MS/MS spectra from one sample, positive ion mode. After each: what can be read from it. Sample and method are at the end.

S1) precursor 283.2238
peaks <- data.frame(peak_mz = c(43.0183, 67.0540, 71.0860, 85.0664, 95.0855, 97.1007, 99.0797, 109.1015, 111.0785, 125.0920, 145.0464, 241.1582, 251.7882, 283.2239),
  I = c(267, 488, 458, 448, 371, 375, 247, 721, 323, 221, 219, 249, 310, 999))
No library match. Formula: undetermined. Small ions: 71.0860 C5H11+, 67.0540 C5H7+, 43.0183 C2H3O+.

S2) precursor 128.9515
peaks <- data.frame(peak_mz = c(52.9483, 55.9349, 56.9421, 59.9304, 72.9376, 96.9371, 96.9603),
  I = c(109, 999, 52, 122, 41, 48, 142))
Reads as inorganic or metal-containing ion.

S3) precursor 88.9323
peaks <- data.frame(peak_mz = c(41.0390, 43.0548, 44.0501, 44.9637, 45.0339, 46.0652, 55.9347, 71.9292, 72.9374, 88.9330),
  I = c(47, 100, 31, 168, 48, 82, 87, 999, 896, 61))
Reads as inorganic or metal-containing ion.

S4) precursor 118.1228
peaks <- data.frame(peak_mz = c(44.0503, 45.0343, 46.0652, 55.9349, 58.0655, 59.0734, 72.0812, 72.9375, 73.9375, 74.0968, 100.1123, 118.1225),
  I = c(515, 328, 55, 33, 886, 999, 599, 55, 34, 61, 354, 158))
[M+H]+ of C6H15NO, probably N,N-Diethylethanolamine, CCN(CC)CCO. Likely class: Organonitrogen compounds.
Ranked candidates for C6H15NO [M+H]+: N,N-Diethylethanolamine, CCN(CC)CCO: 0.80 | none of these: 0.20

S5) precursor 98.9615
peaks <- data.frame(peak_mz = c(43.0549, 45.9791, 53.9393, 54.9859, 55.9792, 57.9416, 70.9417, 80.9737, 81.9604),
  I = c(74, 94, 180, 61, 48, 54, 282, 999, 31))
Reads as inorganic or metal-containing ion.

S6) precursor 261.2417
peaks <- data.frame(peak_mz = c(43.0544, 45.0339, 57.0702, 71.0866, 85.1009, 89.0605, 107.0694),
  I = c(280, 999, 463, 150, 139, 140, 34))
[M+H]+ of C15H32O3; probably 2-(2-undecoxyethoxy)ethanol, CCCCCCCCCCCOCCOCCO or a near isomer.
Ranked candidates for C15H32O3 [M+H]+: 2-(2-undecoxyethoxy)ethanol, CCCCCCCCCCCOCCOCCO: 0.74 | none of these: 0.26

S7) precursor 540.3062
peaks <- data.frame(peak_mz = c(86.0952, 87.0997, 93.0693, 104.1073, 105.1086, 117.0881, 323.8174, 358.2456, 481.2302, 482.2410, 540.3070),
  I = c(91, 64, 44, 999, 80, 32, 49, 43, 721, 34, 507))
C26H48NNaO7P+; most likely C26H48NO7P as [M+Na]+. No structure assigned. Likely class: Glycerophospholipids.

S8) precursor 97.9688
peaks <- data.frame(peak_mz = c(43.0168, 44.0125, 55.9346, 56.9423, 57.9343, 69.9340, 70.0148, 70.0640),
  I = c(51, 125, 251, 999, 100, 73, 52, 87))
Reads as inorganic or metal-containing ion.

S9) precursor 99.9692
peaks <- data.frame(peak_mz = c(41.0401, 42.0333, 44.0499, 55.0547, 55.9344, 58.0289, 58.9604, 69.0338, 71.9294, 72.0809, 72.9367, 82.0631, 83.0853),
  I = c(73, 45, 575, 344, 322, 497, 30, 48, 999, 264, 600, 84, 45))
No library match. Formula: undetermined.

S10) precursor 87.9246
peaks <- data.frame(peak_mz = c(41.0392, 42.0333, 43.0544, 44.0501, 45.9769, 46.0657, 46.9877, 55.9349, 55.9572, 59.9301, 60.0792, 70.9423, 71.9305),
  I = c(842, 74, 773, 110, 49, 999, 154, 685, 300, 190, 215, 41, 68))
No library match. Formula: undetermined. Precursor loses CO to 59.9301.

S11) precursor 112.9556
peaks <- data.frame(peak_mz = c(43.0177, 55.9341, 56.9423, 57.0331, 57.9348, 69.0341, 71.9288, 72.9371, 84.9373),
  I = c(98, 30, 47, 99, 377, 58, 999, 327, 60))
Reads as inorganic or metal-containing ion.

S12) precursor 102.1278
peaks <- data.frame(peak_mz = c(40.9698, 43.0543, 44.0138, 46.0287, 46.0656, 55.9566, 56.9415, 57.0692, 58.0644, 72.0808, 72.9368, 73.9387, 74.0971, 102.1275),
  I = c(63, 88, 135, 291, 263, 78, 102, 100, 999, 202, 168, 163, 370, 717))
[M+H]+ of C6H15N, probably Triethylamine, CCN(CC)CC. Likely class: Organonitrogen compounds.
Ranked candidates for C6H15N [M+H]+: Triethylamine, CCN(CC)CC: 0.77 | none of these: 0.23

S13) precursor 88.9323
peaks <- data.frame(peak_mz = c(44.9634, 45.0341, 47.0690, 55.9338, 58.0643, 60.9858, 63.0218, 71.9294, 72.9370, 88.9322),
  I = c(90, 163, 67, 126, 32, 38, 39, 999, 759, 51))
Reads as inorganic or metal-containing ion.

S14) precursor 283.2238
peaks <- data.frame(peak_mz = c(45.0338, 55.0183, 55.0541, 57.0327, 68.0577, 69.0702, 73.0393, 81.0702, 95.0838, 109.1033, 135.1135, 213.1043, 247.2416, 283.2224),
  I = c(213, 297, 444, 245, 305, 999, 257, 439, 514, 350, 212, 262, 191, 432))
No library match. Formula: undetermined. Small ions: 81.0702 C6H9+, 73.0393 C2H5N2O+, 69.0702 C5H9+, 57.0327 C3H5O+, 55.0541 C4H7+, 55.0183 C3H3O+, 45.0338 C2H5O+.

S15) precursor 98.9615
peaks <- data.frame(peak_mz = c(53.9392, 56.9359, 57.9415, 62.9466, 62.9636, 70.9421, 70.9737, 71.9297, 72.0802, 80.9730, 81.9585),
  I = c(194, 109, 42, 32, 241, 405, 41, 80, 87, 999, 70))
Reads as inorganic or metal-containing ion.

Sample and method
Organism or sample type: Homo sapiens
Instrument: 6545 Q-TOF LC/MS
Data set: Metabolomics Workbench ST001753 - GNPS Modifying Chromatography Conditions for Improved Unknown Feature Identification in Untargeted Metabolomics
